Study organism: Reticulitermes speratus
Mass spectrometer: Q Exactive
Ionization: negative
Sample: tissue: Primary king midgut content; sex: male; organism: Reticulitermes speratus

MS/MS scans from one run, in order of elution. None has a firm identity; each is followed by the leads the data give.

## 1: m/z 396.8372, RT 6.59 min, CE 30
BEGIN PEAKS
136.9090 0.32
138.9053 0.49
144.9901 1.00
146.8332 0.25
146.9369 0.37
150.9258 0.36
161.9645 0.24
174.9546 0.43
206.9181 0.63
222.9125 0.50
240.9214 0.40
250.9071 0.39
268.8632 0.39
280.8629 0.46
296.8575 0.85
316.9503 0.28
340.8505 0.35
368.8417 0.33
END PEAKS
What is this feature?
Likely inorganic or metal-containing ion. (p = 0.65) The spectrum may be mixed.

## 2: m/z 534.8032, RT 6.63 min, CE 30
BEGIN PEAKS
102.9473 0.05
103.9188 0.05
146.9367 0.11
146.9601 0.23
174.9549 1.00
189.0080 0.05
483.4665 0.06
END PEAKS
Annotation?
Likely inorganic or metal-containing ion. (p = 0.80)

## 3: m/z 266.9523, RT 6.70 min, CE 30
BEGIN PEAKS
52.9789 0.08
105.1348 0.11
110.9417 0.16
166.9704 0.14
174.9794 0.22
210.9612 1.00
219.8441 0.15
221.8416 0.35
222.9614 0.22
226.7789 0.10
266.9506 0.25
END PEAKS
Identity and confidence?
Likely inorganic or metal-containing ion. (p = 0.80)

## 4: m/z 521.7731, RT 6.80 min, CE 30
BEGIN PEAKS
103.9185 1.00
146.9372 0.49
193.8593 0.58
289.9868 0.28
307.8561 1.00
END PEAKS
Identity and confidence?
Likely inorganic or metal-containing ion. (p = 0.65)

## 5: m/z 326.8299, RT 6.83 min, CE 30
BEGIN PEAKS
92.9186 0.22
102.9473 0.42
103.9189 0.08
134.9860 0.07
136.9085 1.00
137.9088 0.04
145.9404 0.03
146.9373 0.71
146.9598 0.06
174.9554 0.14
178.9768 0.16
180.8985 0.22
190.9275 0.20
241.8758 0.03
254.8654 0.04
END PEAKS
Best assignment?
Likely inorganic or metal-containing ion. (p = 0.80)

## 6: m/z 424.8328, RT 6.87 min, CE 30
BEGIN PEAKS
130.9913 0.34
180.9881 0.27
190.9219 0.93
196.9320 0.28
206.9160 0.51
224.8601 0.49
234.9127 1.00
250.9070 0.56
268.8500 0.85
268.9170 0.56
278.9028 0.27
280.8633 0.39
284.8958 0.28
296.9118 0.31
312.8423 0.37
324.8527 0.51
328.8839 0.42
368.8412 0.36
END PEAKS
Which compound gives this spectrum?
Likely inorganic or metal-containing ion. (p = 0.80) The spectrum may be mixed.

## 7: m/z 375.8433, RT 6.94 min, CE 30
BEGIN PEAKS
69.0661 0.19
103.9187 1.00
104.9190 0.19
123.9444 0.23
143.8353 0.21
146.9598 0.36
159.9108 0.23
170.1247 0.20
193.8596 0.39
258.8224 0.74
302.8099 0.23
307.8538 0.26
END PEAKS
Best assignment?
Likely inorganic or metal-containing ion. (p = 0.65)

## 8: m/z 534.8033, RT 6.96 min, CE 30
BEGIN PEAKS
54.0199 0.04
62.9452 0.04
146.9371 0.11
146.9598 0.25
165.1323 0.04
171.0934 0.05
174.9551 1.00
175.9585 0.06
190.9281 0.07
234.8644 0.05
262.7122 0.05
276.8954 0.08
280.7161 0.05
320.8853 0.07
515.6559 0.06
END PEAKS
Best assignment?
Likely inorganic or metal-containing ion. (p = 0.80)

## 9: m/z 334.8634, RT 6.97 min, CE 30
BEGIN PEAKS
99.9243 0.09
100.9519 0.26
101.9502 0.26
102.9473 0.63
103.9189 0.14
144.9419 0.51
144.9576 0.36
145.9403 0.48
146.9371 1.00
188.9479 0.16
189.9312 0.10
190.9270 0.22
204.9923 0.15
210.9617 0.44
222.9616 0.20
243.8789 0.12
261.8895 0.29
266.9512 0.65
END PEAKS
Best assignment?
Likely inorganic or metal-containing ion. (p = 0.80) The spectrum may be mixed.

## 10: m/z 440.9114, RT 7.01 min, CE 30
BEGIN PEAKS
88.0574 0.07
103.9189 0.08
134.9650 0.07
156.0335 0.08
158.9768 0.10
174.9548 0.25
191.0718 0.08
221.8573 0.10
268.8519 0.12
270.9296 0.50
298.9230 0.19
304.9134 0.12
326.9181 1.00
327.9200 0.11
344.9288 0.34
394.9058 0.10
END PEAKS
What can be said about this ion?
Likely inorganic or metal-containing ion. (p = 0.80)

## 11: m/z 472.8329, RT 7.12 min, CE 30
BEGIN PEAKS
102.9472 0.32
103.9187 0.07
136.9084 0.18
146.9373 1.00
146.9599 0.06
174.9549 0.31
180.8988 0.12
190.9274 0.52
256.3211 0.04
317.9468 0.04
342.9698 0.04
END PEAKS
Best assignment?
Likely inorganic or metal-containing ion. (p = 0.80)

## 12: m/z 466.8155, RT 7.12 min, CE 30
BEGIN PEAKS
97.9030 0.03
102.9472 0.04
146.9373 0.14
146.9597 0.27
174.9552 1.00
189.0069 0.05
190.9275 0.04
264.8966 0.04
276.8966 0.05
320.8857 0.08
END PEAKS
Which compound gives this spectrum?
Likely inorganic or metal-containing ion. (p = 0.80)

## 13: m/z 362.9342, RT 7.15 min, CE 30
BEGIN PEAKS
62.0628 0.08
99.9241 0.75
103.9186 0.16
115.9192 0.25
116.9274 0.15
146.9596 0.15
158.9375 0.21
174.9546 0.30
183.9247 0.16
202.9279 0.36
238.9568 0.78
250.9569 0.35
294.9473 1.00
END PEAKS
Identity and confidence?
Likely inorganic or metal-containing ion. (p = 0.80)

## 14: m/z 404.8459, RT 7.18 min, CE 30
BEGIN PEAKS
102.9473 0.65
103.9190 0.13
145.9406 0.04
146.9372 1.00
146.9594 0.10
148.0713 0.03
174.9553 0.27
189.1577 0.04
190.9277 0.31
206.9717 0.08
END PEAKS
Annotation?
Likely inorganic or metal-containing ion. (p = 0.80)

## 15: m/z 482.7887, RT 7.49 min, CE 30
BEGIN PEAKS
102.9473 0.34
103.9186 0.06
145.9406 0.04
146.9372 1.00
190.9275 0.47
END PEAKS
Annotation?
Likely inorganic or metal-containing ion. (p = 0.80)

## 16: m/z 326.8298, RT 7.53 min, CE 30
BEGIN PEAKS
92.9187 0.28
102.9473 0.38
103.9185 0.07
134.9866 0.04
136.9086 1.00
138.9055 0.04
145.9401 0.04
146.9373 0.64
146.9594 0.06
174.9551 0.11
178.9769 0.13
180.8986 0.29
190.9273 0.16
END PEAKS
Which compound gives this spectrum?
Likely inorganic or metal-containing ion. (p = 0.80)

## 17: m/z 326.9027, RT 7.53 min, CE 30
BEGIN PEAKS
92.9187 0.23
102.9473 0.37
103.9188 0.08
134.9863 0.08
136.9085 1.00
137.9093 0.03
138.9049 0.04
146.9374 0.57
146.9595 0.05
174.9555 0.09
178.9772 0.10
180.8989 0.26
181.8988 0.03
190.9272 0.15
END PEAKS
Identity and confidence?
Likely inorganic or metal-containing ion. (p = 0.80) The spectrum may be mixed.

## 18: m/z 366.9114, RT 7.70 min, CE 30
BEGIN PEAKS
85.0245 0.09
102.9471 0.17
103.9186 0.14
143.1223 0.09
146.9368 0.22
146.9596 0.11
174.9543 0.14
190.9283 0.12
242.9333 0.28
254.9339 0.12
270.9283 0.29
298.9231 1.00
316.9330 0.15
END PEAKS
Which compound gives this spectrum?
Likely inorganic or metal-containing ion. (p = 0.80)

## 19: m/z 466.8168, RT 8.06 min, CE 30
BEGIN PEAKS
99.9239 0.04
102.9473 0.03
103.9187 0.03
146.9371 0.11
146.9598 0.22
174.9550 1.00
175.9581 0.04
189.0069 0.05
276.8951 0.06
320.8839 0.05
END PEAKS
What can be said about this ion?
Likely inorganic or metal-containing ion. (p = 0.80)

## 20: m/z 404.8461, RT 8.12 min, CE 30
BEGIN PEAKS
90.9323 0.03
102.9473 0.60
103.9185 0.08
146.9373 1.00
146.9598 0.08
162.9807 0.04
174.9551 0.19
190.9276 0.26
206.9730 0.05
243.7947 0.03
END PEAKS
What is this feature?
Likely inorganic or metal-containing ion. (p = 0.80)

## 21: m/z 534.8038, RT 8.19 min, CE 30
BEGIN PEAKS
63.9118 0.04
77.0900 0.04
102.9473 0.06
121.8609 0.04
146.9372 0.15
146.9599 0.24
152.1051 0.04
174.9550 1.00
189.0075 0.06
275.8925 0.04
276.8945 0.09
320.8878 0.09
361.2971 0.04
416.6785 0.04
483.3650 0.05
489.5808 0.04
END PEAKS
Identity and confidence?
Likely inorganic or metal-containing ion. (p = 0.80)

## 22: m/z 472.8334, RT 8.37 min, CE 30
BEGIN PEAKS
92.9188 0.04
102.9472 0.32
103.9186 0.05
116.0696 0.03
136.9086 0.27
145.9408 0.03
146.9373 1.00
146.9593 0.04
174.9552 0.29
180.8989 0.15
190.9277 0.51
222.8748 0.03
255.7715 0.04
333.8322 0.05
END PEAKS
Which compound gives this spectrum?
Likely inorganic or metal-containing ion. (p = 0.80)

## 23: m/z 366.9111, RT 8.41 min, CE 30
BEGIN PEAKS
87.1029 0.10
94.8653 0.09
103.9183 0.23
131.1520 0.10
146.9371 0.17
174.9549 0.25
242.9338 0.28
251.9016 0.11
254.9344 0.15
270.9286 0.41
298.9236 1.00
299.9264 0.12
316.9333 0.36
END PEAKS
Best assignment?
Likely inorganic or metal-containing ion. (p = 0.80)

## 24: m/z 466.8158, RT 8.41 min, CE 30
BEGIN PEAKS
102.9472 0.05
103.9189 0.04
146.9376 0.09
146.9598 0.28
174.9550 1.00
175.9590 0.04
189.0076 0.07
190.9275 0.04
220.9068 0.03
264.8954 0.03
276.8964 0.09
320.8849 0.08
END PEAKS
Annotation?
Likely inorganic or metal-containing ion. (p = 0.80)

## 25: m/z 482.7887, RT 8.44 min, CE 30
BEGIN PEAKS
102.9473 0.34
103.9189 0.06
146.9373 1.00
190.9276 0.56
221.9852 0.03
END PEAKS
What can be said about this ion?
Likely inorganic or metal-containing ion. (p = 0.80)
